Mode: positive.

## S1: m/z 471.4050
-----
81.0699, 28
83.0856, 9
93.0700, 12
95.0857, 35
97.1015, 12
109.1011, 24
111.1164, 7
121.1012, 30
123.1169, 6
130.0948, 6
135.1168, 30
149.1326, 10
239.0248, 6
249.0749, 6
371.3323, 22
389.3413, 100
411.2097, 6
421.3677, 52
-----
Ion formula probably C28H55O5+. Confidence 0.80. Retention time: 725 s.

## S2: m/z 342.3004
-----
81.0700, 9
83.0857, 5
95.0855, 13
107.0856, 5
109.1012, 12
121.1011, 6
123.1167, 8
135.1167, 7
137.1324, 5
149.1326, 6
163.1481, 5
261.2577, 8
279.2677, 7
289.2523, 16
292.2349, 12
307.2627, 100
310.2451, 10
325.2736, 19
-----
Neutral losses: NH3 to 325.2736, H2O + NH3 to 307.2627. Tentatively the lipid FA 20:2;O (C20H36O3, [M+NH4]+). Confidence 0.50. Retention time: 647 s.

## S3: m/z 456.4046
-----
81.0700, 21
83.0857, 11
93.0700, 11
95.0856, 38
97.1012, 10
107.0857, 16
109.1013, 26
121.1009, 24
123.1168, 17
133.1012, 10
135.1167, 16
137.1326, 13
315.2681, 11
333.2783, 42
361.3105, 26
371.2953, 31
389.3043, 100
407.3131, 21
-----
Ion formula probably C27H54NO4+. A better scan would help confirm this. Confidence 0.73. Retention time: 675 s.

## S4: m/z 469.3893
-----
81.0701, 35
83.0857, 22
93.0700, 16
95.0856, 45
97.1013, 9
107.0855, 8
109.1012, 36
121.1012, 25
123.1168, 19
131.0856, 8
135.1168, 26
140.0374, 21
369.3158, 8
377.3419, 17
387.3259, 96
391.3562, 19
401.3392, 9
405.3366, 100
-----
Ion formula probably C28H53O5+. This ion alone may not settle the call. Confidence 0.90. Retention time: 713 s.

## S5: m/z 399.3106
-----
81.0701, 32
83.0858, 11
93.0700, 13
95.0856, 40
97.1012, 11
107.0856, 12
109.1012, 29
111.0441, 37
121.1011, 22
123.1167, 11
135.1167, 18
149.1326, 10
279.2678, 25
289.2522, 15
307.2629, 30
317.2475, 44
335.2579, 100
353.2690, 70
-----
Neutral losses: C2H6O to 353.2690. Likely formula C23H42O5 ([M+H]+, ion C23H43O5+). Confidence 0.89. Retention time: 677 s.
Chance of each structure for C23H42O5 [M+H]+: 0.43 CCCCCCCCCCCCCCCC1(OC)C=CC(CC(=O)OC)OO1; 0.57 something else

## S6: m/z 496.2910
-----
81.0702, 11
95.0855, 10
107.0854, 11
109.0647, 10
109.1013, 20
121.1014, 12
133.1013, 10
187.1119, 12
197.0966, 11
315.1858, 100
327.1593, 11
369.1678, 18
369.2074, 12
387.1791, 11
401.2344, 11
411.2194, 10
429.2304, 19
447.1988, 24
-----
Fragments with one fitting formula: 133.1013 C10H13+, 121.1014 C9H13+, 109.1013 C8H13+, 107.0854 C8H11+, 81.0702 C6H9+. Retention time: 574 s.

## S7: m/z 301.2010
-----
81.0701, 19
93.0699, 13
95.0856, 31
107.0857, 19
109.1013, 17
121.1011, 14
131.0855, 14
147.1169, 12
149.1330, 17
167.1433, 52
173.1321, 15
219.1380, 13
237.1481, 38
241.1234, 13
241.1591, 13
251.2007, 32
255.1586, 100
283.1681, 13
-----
Neutral losses: C2H6O to 255.1586. Likely formula C16H28O5 ([M+H]+, ion C16H29O5+). Confidence 0.84. Retention time: 593 s.

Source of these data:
Source given for the study: environmental samples
Instrument: Q Exactive
Material: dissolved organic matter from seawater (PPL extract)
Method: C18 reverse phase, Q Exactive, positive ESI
Extract: solid phase extraction (PPL), methanol
Dataset: Lab ETNP 2017 and 2018
Tags: DOM, marine metabolomes
Repository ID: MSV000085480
